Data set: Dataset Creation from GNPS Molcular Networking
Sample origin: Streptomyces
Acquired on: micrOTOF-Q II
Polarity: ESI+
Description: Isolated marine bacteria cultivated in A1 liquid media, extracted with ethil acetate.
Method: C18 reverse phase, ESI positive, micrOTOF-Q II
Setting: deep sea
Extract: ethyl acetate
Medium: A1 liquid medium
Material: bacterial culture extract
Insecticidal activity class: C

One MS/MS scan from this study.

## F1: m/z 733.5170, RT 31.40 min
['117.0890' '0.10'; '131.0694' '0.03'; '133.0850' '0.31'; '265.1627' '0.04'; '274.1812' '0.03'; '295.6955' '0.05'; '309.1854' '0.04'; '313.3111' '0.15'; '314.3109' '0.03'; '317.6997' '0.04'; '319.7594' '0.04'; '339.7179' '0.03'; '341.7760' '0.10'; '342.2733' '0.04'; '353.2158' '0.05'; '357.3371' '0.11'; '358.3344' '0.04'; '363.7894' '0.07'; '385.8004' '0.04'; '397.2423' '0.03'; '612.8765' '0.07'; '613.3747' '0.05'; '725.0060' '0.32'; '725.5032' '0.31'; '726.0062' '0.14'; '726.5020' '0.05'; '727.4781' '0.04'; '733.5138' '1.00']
No confident formula. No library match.
